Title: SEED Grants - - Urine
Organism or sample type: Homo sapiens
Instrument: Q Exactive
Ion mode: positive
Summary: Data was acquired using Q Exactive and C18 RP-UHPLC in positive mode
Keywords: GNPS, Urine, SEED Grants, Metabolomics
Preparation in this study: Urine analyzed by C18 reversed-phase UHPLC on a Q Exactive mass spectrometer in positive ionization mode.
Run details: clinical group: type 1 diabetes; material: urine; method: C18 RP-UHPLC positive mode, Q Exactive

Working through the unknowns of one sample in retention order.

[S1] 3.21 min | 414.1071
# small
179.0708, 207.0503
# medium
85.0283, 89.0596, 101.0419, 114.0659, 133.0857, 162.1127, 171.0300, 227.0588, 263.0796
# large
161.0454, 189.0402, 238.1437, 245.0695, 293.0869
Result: Low-mass fragments fit 162.1127 C7H16NO3+, 133.0857 C6H13O3+, 114.0659 C4H8N3O+, 89.0596 C4H9O2+, 85.0283 C4H5O2+. Tentative formulas, best first: C15H20N5O7S+ (score 0.38, explains 100%). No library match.

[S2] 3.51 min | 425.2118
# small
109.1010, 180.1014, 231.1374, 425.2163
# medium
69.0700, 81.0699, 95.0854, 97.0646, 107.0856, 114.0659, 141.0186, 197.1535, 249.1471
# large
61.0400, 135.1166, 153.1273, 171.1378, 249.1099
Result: Low-mass fragments fit 171.1378 C10H19O2+, 153.1273 C10H17O+, 141.0186 C6H5O4+, 135.1166 C10H15+, 114.0659 C4H8N3O+, 107.0856 C8H11+, 97.0646 C6H9O+, 95.0854 C7H11+, 81.0699 C6H9+, 69.0700 C5H9+. Formula: undetermined. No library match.

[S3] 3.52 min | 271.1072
# small
95.0856 [C7H11+], 97.1011, 105.0700 [C8H9+], 121.1011, 189.1272, 211.1081
# medium
81.0700 [C6H9+], 84.0444 [C4H6NO+], 130.0499 [C5H8NO3+], 147.1169, 148.0603, 161.0960 [C11H13O+], 207.1378, 224.1647, 226.1057, 253.1954
# large
225.1023 [C14H13N2O+]
Result: Ion C15H15N2O3+, likely [M+H]+ of C15H14N2O3; structure open. (p = 0.76)

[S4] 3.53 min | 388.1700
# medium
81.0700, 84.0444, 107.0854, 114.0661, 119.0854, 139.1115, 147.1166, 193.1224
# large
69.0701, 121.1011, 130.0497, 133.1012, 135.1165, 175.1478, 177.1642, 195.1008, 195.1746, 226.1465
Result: Low-mass fragments fit 147.1166 C11H15+, 139.1115 C9H15O+, 135.1165 C10H15+, 133.1012 C10H13+, 130.0497 C5H8NO3+, 121.1011 C9H13+, 119.0854 C9H11+, 114.0661 C4H8N3O+, 107.0854 C8H11+, 84.0444 C4H6NO+, 81.0700 C6H9+, 69.0701 C5H9+. Possible markers: 84.0444 (glutamate or glutamine fragment). Tentative formulas, best first: C16H26N3O8+ (score 0.12, explains 96%). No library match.

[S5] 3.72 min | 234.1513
# medium
61.0110 [C2H5S+], 69.0702 [C5H9+], 95.0855 [C7H11+], 97.0647 [C6H9O+], 109.1012 [C8H13+], 111.1167 [C8H15+], 115.0576 [C6H11S+], 133.1012 [C10H13+], 145.1012
# large
81.0700 [C6H9+], 93.0698 [C7H9+], 97.1012 [C7H13+], 121.1011 [C9H13+], 125.0961 [C8H13O+], 139.1117 [C9H15O+], 157.1223 [C9H17O2+], 187.1480, 217.1258 [C11H21O2S+]
Result: Tentative composition C11H24NO2S+. (p = 0.56)

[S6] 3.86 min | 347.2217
# small
61.0401
# medium
67.0545 [C5H7+], 81.0699 [C6H9+], 84.0810, 93.0699 [C7H9+], 95.0855 [C7H11+], 107.0858 [C8H11+], 119.0858 [C9H11+], 121.0648 [C8H9O+], 135.1171 [C10H15+], 147.1168 [C11H15+], 149.1325 [C11H17+], 159.1170 [C12H15+], 311.1998 [C21H27O2+], 329.2115 [C21H29O3+]
# large
85.0285 [C4H5O2+], 201.0545, 347.2212 [C21H31O4+ precursor]
Result: Tentative composition C21H31O4+. (p = 0.63)

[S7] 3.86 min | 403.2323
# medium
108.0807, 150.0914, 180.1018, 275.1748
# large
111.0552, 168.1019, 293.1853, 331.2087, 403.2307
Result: Low-mass fragments fit 150.0914 C9H12NO+, 111.0552 C5H7N2O+, 108.0807 C7H10N+. Formula: undetermined. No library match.

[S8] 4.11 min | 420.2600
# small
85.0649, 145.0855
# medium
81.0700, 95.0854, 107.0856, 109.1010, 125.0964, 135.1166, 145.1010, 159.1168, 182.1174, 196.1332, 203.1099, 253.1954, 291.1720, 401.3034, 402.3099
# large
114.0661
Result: Low-mass fragments fit 159.1168 C12H15+, 145.1010 C11H13+, 135.1166 C10H15+, 125.0964 C8H13O+, 114.0661 C4H8N3O+, 109.1010 C8H13+, 107.0856 C8H11+, 95.0854 C7H11+, 81.0700 C6H9+. Tentative formulas, best first: C21H34N5O4+ (score 0.14, explains 85%). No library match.

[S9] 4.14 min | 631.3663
# medium
81.0700 [C6H9+], 85.0283 [C4H5O2+], 109.1011 [C8H13+], 121.1007 [C9H13+], 135.1169 [C10H15+], 141.0181 [C6H5O4+], 145.0859 [C7H13O3+], 145.1010 [C11H13+], 147.1163 [C11H15+], 199.1482 [C15H19+], 213.1637 [C16H21+], 227.1786 [C17H23+], 365.2834, 402.3085
# large
253.1950 [C19H25+], 383.2947, 401.3051 [C26H41O3+], 419.3180
Result: Ion C32H55O12+, likely [M+H]+ of C32H54O12; structure open. Likely class: Steroids and steroid derivatives. (p = 0.89)

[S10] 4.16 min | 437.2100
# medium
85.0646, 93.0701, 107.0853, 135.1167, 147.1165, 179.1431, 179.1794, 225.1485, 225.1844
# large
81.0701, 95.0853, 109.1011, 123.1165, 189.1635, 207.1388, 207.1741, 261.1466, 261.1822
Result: Low-mass fragments fit 147.1165 C11H15+, 135.1167 C10H15+, 123.1165 C9H15+, 109.1011 C8H13+, 107.0853 C8H11+, 95.0853 C7H11+, 93.0701 C7H9+, 85.0646 C5H9O+, 81.0701 C6H9+. Formula: undetermined. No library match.

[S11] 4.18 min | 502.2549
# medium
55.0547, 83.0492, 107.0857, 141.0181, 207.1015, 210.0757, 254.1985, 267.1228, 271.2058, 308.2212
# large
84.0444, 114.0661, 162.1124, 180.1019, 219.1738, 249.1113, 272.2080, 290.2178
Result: Low-mass fragments fit 162.1124 C7H16NO3+, 114.0661 C4H8N3O+, 107.0857 C8H11+, 84.0444 C4H6NO+, 83.0492 C5H7O+, 55.0547 C4H7+. Possible markers: 84.0444 (glutamate or glutamine fragment). Formula: undetermined. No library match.

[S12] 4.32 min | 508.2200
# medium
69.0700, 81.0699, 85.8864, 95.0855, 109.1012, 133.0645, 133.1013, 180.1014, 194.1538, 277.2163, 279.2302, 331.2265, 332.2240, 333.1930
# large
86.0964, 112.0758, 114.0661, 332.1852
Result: Low-mass fragments fit 133.1013 C10H13+, 114.0661 C4H8N3O+, 112.0758 C6H10NO+, 109.1012 C8H13+, 95.0855 C7H11+, 86.0964 C5H12N+, 81.0699 C6H9+, 69.0700 C5H9+. Possible markers: 86.0964 (leucine or isoleucine immonium). Formula: undetermined. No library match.

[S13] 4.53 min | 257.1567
# medium
55.0546 [C4H7+], 69.0701 [C5H9+], 83.0855 [C6H11+], 91.0543 [C7H7+], 93.0699 [C7H9+], 105.0698 [C8H9+], 109.1013 [C8H13+], 121.1013 [C9H13+], 133.1009 [C10H13+], 179.1428 [C12H19O+], 221.1534 [C14H21O2+]
# large
67.0545 [C5H7+], 81.0699 [C6H9+], 95.0854 [C7H11+], 119.0854 [C9H11+], 135.1167 [C10H15+], 137.1324 [C10H17+], 161.1324 [C12H17+]
Result: Tentative composition C14H25O2S+. (p = 0.70)

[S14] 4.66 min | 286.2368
# medium
67.0546 [C5H7+], 69.0702 [C5H9+], 71.0495 [C4H7O+], 93.0701 [C7H9+], 105.0700 [C8H9+], 107.0856 [C8H11+], 119.0853 [C9H11+], 132.0657, 133.1009 [C10H13+], 170.0593, 227.1285
# large
61.0400, 81.0700 [C6H9+], 85.0285 [C4H5O2+], 95.0855 [C7H11+], 109.1012 [C8H13+], 226.2163 [C14H28NO+], 286.2373 [C16H32NO3+ precursor]
Result: Tentative composition C16H32NO3+. This spectrum alone may not be enough to confirm it. (p = 0.53)

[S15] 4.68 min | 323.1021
# small
81.0699 [C6H9+], 206.0836
# medium
62.0604, 95.0855, 264.0839
# large
263.0811 [C16H11N2O2+], 281.0912 [C16H13N2O3+], 309.0859 [C17H13N2O4+], 323.1016 [C18H15N2O4+ precursor]
Result: [M+H]+ of C18H14N2O4; best candidate, uncertain: COC(=O)c1cc2c([nH]c3ccccc32)c(-c2ccc(CO)o2)n1. (p = 0.62).
Ranked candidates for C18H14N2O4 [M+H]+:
62% COC(=O)c1cc2c([nH]c3ccccc32)c(-c2ccc(CO)o2)n1
38% none of these

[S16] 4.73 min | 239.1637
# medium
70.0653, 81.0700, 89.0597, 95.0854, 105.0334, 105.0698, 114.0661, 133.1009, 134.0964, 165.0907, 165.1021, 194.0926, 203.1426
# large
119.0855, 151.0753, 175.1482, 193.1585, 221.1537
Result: Mass differences fit H2O to 221.1537, 2 H2O to 203.1426, CH2O2 to 193.1585, CH2O2 + H2O to 175.1482. Low-mass fragments fit 165.1021 C9H13N2O+, 133.1009 C10H13+, 119.0855 C9H11+, 105.0698 C8H9+, 95.0854 C7H11+, 89.0597 C4H9O2+, 81.0700 C6H9+. Possible markers: 89.0597 (polyethylene glycol unit). Formula: undetermined. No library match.

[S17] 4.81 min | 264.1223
# medium
130.0496 [C5H8NO3+], 147.0440 [C9H7O2+], 147.0803 [C10H11O+], 163.0027, 190.0946
# large
189.0908 [C12H13O2+]
Result: Tentative composition C14H18NO4+. (p = 0.75)

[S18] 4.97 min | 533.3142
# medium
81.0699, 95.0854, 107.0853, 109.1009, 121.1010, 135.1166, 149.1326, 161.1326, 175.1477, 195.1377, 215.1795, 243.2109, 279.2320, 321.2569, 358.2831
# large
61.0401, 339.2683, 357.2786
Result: Low-mass fragments fit 161.1326 C12H17+, 149.1326 C11H17+, 135.1166 C10H15+, 121.1010 C9H13+, 109.1009 C8H13+, 107.0853 C8H11+, 95.0854 C7H11+, 81.0699 C6H9+. Formula: undetermined. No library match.

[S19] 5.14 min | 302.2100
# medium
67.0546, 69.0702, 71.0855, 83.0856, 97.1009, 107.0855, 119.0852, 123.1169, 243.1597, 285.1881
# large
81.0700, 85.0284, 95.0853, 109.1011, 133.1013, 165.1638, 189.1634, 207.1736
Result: Low-mass fragments fit 165.1638 C12H21+, 133.1013 C10H13+, 123.1169 C9H15+, 119.0852 C9H11+, 109.1011 C8H13+, 107.0855 C8H11+, 97.1009 C7H13+, 95.0853 C7H11+, 85.0284 C4H5O2+, 83.0856 C6H11+, 81.0700 C6H9+, 71.0855 C5H11+, 69.0702 C5H9+, 67.0546 C5H7+. Tentative formulas, best first: C19H28NO2+ (score 0.44, explains 94%). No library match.

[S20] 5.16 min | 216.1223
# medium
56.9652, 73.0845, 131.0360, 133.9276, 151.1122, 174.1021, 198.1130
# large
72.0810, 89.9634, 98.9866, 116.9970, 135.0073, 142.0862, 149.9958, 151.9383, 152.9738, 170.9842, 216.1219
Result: Tentative composition C10H18NO4+. Much of the strong signal is not assigned to this ion.

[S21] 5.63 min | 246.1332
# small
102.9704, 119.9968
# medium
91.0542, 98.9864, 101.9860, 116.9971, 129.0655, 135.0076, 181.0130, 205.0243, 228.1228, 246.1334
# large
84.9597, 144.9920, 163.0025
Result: Tentative composition C11H20NO5+. This spectrum alone may not be enough to confirm it. Much of the strong signal is not assigned to this ion.

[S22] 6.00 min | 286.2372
# small
57.0703 [C4H9+]
# medium
71.0857 [C5H11+], 85.0284 [C4H5O2+]
# large
86.0965 [C5H12N+], 132.1020 [C6H14NO2+]
Result: Tentatively 2-(decanoylamino)hexanoic acid, CCCCCCCCCC(=O)NC(CCCC)C(=O)O or a related isomer (C16H31NO3, [M+H]+). Likely class: Carboxylic acids and derivatives. (p = 0.51).
Ranked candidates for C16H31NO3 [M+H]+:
30% Leu-C10:0, CCCCCCCCCC(=O)NC(CC(C)C)C(=O)O
4% 2-(decanoylamino)hexanoic acid, CCCCCCCCCC(=O)NC(CCCC)C(=O)O
3% 2-(decanoylamino)-3-methylpentanoic acid, CCCCCCCCCC(=O)NC(C(=O)O)C(C)CC (in silico)
63% none of these

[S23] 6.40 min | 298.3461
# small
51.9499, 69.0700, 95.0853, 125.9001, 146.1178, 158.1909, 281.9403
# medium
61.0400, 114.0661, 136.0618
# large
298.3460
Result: Tentative composition C20H44N+.

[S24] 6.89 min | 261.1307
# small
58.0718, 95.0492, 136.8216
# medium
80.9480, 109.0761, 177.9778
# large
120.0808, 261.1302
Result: Low-mass fragments fit 120.0808 C8H10N+, 109.0761 C6H9N2+, 95.0492 C6H7O+. Possible markers: 120.0808 (phenylalanine immonium). Tentative formulas, best first: C8H17N6O4+ (score 0.10, explains 54%). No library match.

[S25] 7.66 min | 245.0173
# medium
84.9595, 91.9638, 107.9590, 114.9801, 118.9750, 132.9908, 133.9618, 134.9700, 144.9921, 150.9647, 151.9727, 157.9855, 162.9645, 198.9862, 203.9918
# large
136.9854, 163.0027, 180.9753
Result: Reads as inorganic or metal-containing ion. (p = 0.80)
